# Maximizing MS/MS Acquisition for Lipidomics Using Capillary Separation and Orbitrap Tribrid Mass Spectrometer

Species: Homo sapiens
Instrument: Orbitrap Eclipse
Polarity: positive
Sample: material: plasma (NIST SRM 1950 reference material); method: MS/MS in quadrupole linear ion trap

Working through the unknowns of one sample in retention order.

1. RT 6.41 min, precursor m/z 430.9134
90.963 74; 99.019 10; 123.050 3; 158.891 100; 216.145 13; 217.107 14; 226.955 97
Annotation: Likely inorganic or metal-containing ion.

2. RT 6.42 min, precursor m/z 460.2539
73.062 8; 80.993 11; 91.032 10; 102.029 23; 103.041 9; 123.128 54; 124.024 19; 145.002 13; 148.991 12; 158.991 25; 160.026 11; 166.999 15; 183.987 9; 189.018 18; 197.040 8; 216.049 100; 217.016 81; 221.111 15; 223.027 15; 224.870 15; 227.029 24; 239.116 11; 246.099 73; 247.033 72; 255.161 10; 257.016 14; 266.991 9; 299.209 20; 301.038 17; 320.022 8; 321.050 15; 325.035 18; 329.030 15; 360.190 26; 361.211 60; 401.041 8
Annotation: Tentative composition C22H38NO9+. A better scan would help confirm this.

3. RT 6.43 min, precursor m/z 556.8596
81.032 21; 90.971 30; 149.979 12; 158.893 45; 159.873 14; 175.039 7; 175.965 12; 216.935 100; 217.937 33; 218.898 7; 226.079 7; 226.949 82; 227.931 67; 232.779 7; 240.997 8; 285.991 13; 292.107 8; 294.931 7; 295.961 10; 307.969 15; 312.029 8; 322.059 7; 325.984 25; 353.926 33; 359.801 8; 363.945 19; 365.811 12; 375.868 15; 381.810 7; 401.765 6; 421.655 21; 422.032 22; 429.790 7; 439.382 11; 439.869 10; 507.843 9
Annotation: Likely inorganic or metal-containing ion.

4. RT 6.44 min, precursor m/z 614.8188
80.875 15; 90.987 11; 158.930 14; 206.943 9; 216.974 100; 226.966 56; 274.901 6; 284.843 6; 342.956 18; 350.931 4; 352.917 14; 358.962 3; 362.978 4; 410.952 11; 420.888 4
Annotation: Likely inorganic or metal-containing ion.

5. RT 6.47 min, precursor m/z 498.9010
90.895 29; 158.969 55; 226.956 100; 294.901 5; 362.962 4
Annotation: Likely inorganic or metal-containing ion.

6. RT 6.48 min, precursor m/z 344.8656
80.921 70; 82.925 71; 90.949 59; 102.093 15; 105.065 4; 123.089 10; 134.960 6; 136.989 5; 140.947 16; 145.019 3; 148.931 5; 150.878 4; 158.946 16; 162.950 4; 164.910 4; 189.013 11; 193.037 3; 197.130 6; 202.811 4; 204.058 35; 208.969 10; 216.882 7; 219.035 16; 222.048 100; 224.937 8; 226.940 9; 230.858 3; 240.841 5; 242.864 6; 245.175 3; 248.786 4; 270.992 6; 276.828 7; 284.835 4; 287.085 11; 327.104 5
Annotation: Likely inorganic or metal-containing ion. A better scan would help confirm this.

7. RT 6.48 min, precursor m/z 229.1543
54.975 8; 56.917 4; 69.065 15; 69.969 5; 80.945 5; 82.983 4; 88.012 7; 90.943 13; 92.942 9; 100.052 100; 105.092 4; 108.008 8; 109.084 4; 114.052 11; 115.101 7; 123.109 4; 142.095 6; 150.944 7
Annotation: Tentative composition C11H21N2O3+. A better scan would help confirm this.

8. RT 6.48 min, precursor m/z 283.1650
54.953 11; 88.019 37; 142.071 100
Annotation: Tentative composition C14H23N2O4+. A better scan would help confirm this. Some main peaks are unassigned, so the spectrum may be mixed.

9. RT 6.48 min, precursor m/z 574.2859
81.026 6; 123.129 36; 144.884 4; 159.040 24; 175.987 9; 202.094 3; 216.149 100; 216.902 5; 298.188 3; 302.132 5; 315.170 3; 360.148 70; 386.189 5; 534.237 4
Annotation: Tentative composition C27H44NO12+. A better scan would help confirm this.

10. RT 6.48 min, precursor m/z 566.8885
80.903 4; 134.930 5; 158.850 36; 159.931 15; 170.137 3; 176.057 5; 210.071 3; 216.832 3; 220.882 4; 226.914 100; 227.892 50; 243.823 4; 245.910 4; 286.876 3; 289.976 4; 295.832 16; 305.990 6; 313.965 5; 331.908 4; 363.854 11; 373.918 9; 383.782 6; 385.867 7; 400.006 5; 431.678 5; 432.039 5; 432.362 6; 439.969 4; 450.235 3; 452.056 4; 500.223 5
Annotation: Likely inorganic or metal-containing ion.

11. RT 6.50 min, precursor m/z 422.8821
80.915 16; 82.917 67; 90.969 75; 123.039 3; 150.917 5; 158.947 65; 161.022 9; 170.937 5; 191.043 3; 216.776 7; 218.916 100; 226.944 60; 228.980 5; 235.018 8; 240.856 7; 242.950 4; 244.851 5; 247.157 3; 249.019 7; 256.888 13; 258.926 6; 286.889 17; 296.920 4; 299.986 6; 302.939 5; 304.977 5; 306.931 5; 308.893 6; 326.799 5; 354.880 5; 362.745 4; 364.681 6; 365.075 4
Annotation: Likely inorganic or metal-containing ion.

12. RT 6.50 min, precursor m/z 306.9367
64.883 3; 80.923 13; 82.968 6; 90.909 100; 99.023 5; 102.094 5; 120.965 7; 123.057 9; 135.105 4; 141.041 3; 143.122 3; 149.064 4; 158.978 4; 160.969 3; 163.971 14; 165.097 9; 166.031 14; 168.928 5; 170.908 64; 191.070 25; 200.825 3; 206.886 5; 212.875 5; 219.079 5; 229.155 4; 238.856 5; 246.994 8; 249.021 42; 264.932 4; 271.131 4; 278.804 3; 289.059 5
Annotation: Likely inorganic or metal-containing ion. A better scan would help confirm this.

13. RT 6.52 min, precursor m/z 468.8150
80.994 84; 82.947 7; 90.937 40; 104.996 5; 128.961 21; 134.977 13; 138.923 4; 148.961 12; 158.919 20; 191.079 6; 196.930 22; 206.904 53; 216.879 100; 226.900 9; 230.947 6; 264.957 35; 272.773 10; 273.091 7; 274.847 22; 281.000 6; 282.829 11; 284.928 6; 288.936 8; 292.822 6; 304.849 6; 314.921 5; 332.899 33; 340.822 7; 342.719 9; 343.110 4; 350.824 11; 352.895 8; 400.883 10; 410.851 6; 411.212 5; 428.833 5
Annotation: Likely inorganic or metal-containing ion.

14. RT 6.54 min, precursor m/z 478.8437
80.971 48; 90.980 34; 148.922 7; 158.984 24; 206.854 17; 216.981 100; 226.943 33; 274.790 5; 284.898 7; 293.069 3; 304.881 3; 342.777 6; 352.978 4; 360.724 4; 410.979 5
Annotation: Likely inorganic or metal-containing ion.

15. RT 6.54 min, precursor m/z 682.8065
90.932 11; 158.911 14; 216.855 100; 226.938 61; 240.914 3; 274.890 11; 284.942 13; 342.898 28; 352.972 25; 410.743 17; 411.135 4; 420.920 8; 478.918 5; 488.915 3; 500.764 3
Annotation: Likely inorganic or metal-containing ion.
